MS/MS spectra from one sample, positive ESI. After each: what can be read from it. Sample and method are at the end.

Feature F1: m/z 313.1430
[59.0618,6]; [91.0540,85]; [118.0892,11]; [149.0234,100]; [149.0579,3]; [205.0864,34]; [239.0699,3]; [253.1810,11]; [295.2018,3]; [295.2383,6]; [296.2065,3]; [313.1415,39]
Likely Benzyl butyl phthalate, CCCCOC(=O)c1ccccc1C(=O)OCc1ccccc1 or a close isomer (C19H20O4, [M+H]+). Eluted at 1.6 min.
Possible structures for C19H20O4 [M+H]+ (probability): 0.47 Benzyl butyl phthalate, CCCCOC(=O)c1ccccc1C(=O)OCc1ccccc1 | 0.53 something else
Assigned peaks: 313.1415 = precursor | 205.0864 = C12H13O3+ | 149.0234 = C8H5O3+ | 91.0540 = C7H7+

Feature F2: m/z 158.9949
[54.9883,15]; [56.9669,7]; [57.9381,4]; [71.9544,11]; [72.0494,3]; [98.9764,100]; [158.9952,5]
Reads as inorganic or metal-containing ion. Eluted at 1.1 min.

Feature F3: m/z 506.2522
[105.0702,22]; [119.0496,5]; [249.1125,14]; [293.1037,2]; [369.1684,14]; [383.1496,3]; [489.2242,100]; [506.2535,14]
Best ion formula, uncertain: C30H36NO6+. Eluted at 1.5 min.
Assigned peaks: 506.2535 = precursor | 489.2242 = C30H33O6+ | 369.1684 = C22H25O5+ | 249.1125 = C14H17O4+ | 119.0496 = C8H7O+ | 105.0702 = C8H9+

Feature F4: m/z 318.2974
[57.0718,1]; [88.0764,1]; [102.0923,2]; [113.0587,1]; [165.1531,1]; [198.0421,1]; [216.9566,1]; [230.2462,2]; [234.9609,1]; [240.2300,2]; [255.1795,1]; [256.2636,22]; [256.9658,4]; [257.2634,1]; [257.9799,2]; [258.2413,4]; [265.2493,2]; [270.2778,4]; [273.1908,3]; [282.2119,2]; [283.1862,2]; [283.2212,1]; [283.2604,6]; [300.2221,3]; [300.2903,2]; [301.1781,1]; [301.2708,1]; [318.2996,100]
Best ion formula, uncertain: C18H40NO3+. Eluted at 1.3 min.
Assigned peaks: 318.2996 = precursor | 300.2903 = C18H38NO2+ | 270.2778 = C17H36NO+ | 258.2413 = C15H32NO2+ | 256.2636 = C16H34NO+ | 240.2300 = C15H30NO+ | 230.2462 = C14H32NO+ | 113.0587 = C6H9O2+ | 102.0923 = C5H12NO+ | 88.0764 = C4H10NO+

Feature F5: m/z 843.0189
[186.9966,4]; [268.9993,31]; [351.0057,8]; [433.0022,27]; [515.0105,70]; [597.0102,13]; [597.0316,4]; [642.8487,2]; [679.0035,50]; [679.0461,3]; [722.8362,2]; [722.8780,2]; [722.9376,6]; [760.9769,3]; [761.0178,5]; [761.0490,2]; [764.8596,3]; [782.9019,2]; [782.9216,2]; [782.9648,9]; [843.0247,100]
Likely salt cluster ion: C20H30O20Na11+. Eluted at 0.4 min.

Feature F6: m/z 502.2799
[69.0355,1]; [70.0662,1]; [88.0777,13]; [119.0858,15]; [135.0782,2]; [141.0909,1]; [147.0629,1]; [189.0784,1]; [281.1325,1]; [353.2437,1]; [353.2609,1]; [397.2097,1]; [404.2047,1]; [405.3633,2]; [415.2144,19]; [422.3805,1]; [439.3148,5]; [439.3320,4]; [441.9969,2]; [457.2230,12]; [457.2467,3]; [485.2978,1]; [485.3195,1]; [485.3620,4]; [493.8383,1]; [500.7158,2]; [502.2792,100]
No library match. Formula: undetermined. Losses from the precursor: C2H7N to 457.2230. By mass alone: 119.0858 C9H11+. Eluted at 0.8 min.

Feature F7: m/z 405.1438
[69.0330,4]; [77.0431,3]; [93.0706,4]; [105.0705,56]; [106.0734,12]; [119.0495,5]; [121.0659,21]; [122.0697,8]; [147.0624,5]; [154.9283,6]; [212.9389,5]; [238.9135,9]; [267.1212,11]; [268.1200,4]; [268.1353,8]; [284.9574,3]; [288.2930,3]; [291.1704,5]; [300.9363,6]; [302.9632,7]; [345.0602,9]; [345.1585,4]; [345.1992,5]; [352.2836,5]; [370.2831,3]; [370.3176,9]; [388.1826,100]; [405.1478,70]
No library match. Formula: undetermined. By mass alone: 121.0659 C8H9O+, 105.0705 C8H9+. Eluted at 0.8 min.

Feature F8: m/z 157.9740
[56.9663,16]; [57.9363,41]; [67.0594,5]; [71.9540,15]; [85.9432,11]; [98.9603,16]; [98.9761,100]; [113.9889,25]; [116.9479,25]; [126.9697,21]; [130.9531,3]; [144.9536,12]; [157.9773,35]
Reads as inorganic or metal-containing ion. Eluted at 1.4 min.

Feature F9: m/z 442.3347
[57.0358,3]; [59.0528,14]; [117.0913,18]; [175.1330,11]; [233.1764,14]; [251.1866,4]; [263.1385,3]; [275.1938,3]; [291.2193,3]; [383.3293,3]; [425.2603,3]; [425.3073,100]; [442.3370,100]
Likely PPG (7), CC(O)COC(C)COC(C)COC(C)COC(C)COC(C)COC(C)CO or a close isomer (C21H44O8, [M+NH4]+). Likely class: Organooxygen compounds. Eluted at 1.2 min.
Possible structures for C21H44O8 [M+NH4]+ (probability): 0.21 PPG (7), CC(O)COC(C)COC(C)COC(C)COC(C)COC(C)COC(C)CO | 0.07 CC(O)COCC(C)OCC(C)OCC(C)OCC(C)OCC(C)OCC(C)O | 0.06 OCCCOCCCOCCCOCCCOCCCOCCCOCCCO | 0.66 something else
Assigned peaks: 442.3370 = precursor | 425.3073 = C21H45O8+ | 233.1764 = C12H25O4+ | 175.1330 = C9H19O3+ | 117.0913 = C6H13O2+

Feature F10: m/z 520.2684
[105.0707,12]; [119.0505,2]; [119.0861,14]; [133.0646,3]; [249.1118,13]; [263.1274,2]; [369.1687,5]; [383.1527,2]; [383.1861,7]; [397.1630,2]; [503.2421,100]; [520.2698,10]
Best ion formula, uncertain: C31H38NO6+. Eluted at 1.7 min.
Assigned peaks: 520.2698 = precursor | 503.2421 = C31H35O6+ | 383.1861 = C23H27O5+ | 369.1687 = C22H25O5+ | 249.1118 = C14H17O4+ | 119.0861 = C9H11+ | 105.0707 = C8H9+

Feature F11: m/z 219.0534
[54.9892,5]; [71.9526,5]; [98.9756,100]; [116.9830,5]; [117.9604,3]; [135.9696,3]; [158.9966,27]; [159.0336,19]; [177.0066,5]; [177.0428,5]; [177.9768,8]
Reads as metal adduct ion. Eluted at 1.6 min.

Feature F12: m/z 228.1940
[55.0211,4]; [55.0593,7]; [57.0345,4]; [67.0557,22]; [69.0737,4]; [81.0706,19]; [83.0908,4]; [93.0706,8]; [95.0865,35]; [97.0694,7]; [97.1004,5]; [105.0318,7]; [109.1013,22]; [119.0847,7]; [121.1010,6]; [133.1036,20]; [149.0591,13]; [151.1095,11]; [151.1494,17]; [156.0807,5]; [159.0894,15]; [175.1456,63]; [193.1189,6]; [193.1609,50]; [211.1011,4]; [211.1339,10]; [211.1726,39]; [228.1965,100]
The ion is C13H26NO2+. Eluted at 1.2 min.

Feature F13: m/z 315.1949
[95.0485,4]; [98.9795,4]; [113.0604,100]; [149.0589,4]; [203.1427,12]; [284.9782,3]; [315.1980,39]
Best ion formula, uncertain: C20H27O3+. Eluted at 1.4 min.
Assigned peaks: 315.1980 = precursor | 203.1427 = C14H19O+ | 149.0589 = C9H9O2+ | 113.0604 = C6H9O2+ | 95.0485 = C6H7O+

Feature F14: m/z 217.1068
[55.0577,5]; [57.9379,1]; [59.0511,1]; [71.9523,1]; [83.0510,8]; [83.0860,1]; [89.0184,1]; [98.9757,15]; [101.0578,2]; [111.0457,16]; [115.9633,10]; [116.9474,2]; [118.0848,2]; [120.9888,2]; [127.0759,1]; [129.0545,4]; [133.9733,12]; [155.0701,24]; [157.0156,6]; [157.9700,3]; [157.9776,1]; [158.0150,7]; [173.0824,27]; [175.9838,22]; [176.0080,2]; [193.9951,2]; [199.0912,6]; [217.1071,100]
Best ion formula, uncertain: C10H17O5+. Another ion of the same compound would help confirm this. Eluted at 1.6 min.

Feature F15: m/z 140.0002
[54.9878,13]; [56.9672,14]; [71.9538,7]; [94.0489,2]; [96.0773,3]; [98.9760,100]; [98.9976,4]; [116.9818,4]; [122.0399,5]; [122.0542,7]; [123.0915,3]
Reads as inorganic or metal-containing ion. Eluted at 1.6 min.

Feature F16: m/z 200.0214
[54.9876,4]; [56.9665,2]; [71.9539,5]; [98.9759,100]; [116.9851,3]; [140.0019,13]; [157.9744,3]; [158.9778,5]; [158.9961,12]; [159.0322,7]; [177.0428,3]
Likely calcium adduct ion: CaC6H10NO4+. Eluted at 1.6 min.

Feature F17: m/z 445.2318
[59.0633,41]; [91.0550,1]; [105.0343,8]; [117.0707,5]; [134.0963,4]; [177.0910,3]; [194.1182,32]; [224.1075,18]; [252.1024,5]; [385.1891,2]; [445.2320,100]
The ion is C24H33N2O6+. Another ion of the same compound would help confirm this. Eluted at 0.7 min.
Assigned peaks: 445.2320 = precursor | 252.1024 = C16H14NO2+ | 224.1075 = C15H14NO+ | 194.1182 = C11H16NO2+ | 177.0910 = C11H13O2+ | 134.0963 = C9H12N+ | 117.0707 = C9H9+ | 105.0343 = C7H5O+

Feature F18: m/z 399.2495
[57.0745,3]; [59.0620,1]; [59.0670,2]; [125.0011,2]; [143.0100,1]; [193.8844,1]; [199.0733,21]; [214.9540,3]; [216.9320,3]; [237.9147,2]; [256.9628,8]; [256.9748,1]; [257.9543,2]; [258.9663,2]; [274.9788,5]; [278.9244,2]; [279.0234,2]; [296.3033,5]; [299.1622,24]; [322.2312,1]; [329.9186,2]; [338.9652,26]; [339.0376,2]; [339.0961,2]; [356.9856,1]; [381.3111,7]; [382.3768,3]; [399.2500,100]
The ion is C18H40O7P+. Eluted at 1.5 min.

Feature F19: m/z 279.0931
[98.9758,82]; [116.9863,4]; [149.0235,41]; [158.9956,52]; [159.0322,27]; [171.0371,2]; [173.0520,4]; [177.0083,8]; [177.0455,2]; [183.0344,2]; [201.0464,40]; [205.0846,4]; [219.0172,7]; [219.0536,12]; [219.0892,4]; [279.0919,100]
The ion is C18H16OP+. Much of the strong signal is not assigned to this ion. Eluted at 1.6 min.

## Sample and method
Organism: Homo sapiens
Run details: material: lipid standards; method: positive mode; run type: standard
Project: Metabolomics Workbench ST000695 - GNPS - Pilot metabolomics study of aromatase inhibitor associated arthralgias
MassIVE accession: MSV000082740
